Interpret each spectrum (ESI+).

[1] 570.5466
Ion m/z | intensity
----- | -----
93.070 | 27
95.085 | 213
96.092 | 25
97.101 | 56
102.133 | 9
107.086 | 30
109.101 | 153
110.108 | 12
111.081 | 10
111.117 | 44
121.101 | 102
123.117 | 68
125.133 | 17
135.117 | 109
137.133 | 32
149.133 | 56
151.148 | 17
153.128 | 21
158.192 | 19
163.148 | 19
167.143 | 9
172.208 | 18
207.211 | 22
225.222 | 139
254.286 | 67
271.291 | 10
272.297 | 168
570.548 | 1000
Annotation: By mass alone: 163.148 C12H19+, 153.128 C10H17O+, 151.148 C11H19+, 149.133 C11H17+, 137.133 C10H17+, 135.117 C10H15+, 125.133 C9H17+, 123.117 C9H15+, 121.101 C9H13+, 111.117 C8H15+, 109.101 C8H13+, 107.086 C8H11+, 97.101 C7H13+, 95.085 C7H11+, 93.070 C7H9+. Formula: undetermined. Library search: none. Retention time: 15.9 min.

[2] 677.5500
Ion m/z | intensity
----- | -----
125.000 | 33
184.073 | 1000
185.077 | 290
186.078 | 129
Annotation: Likely inorganic or metal-containing ion. A better scan would help confirm this. Confidence 0.78. Retention time: 16.0 min.

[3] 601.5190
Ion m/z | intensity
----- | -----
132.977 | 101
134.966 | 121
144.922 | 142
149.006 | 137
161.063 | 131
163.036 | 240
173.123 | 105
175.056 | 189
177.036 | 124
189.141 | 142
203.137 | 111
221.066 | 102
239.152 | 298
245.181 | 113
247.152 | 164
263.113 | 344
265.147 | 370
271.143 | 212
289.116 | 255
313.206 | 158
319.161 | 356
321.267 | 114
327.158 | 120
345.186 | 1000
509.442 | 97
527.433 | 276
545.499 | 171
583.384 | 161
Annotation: Best ion formula, uncertain: C39H69O4+. A better scan would help confirm this. Much of the strong signal is not assigned to this ion. Retention time: 15.7 min.

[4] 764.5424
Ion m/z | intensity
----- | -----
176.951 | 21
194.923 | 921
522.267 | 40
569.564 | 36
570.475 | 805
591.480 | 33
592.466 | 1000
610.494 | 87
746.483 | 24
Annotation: Best ion formula, uncertain: C40H79NO10P+. A better scan would help confirm this. Retention time: 15.8 min.

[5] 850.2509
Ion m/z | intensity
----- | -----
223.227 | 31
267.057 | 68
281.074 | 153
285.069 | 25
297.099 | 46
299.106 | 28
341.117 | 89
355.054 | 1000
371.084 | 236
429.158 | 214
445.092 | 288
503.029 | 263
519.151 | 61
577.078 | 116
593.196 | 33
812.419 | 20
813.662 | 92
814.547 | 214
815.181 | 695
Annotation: Likely siloxane background ion. A better scan would help confirm this. Confidence 0.93. Retention time: 15.7 min.

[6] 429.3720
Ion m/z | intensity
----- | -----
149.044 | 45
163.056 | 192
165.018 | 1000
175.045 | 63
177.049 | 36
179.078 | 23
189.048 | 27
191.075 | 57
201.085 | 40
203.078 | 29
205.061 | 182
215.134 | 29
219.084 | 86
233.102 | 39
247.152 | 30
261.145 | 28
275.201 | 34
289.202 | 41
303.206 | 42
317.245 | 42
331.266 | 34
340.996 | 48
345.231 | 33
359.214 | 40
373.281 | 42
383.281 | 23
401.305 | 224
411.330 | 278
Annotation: Ion formula C29H49O2+; adduct and structure open. A better scan would help confirm this. Much of the strong signal is not assigned to this ion. Retention time: 15.8 min.

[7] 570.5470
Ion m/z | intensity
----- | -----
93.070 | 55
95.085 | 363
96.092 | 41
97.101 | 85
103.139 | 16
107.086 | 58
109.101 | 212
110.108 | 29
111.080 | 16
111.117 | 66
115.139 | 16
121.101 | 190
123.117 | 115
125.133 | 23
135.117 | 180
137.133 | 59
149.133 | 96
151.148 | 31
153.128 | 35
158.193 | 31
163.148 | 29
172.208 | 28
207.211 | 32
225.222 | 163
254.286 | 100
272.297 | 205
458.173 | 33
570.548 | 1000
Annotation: By mass alone: 163.148 C12H19+, 153.128 C10H17O+, 151.148 C11H19+, 149.133 C11H17+, 137.133 C10H17+, 135.117 C10H15+, 125.133 C9H17+, 123.117 C9H15+, 121.101 C9H13+, 111.117 C8H15+, 109.101 C8H13+, 107.086 C8H11+, 97.101 C7H13+, 95.085 C7H11+, 93.070 C7H9+. Formula: undetermined. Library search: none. Retention time: 15.8 min.

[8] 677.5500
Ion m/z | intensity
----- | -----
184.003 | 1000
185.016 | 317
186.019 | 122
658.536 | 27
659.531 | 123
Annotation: Best ion formula, uncertain: C37H76N2O6P+. What was isolated is the M+2 isotope of that ion. Retention time: 16.0 min.

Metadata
Organism or sample type: Homo sapiens
MS platform: LTQ Velos ETD
Study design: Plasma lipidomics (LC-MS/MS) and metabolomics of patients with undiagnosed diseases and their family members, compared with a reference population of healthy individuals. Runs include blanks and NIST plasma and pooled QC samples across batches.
Material: blood plasma
Clinical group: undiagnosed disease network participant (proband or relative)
Method: LC-MS/MS lipidomics, positive mode
Study: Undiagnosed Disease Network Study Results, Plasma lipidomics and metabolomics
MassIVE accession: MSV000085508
